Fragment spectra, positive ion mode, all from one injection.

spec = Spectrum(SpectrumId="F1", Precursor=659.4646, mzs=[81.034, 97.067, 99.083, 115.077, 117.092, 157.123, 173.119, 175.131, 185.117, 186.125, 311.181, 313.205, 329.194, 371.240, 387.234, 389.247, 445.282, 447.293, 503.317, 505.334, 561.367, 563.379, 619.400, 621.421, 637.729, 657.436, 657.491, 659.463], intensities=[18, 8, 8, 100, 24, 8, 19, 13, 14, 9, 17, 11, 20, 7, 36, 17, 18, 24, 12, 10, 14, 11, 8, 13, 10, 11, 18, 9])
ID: Low-mass fragments fit 99.083 C6H11O+. Candidate ion formulas, none certain: C43H63O5+, score 0.12. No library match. Eluted at 524 s.

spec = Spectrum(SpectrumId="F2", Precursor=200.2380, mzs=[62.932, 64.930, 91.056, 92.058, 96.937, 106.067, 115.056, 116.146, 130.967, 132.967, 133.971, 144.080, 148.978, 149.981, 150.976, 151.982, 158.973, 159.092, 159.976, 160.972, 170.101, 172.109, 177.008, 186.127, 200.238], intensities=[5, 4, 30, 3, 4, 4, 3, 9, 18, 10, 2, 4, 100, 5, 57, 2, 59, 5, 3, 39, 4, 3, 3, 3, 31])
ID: Tentative composition C13H30N+. Some main peaks are unassigned, so the spectrum may be mixed. Eluted at 730 s.

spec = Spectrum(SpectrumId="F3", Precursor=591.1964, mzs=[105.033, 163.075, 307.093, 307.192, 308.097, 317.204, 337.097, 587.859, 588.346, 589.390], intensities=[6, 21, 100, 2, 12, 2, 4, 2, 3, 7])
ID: Tentative composition C34H32NaO8+. This scan alone may not settle the call. Confidence 0.62. Eluted at 380 s.
Fragment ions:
- 307.093 C17H16NaO4+

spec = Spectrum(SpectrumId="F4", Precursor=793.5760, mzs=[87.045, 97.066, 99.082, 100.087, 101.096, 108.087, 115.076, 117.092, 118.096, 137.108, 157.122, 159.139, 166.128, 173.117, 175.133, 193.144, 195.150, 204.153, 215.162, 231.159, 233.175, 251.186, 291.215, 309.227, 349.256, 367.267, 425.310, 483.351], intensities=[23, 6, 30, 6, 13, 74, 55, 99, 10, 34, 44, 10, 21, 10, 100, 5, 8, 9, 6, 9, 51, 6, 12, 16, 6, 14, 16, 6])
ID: Tentative composition C44H83NaO8P+. Another ion of the same compound would help confirm this. Confidence 0.73. Eluted at 582 s.
Fragment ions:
- 87.045 C4H7O2+
- 97.066 C6H9O+
- 99.082 C6H11O+
- 101.096 C6H13O+
- 115.076 C6H11O2+
- 117.092 C6H13O2+
- 157.122 C9H17O2+
- 159.139 C9H19O2+
- 173.117 C9H17O3+
- 175.133 C9H19O3+
- 193.144 C9H21O4+
- 231.159 C12H23O4+
- 233.175 C12H25O4+
- 251.186 C12H27O5+
- 291.215 C22H27+

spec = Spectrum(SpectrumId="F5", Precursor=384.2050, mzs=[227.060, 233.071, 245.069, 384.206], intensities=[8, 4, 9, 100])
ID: Tentative composition C23H27N3NaO+. Confidence 0.54. Eluted at 217 s.
Fragment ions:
- 227.060 C14H8N2Na+
- 245.069 C14H10N2NaO+
- 384.206 C23H27N3NaO+ precursor

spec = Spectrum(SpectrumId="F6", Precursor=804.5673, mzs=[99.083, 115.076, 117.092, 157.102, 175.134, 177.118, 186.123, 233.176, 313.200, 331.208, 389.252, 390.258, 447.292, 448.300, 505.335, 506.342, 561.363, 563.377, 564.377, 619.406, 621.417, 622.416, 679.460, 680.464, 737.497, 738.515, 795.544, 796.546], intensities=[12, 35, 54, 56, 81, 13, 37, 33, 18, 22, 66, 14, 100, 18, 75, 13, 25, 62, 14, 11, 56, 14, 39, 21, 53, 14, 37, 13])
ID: Low-mass fragments fit 99.083 C6H11O+. No formula scored well. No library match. Eluted at 579 s.

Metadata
Organism: Homo sapiens
MS platform: maXis
Treatment: before probiotic supplement
Method: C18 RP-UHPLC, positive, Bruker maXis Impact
Clinical group: pregnant
Material: rectal swab
Title: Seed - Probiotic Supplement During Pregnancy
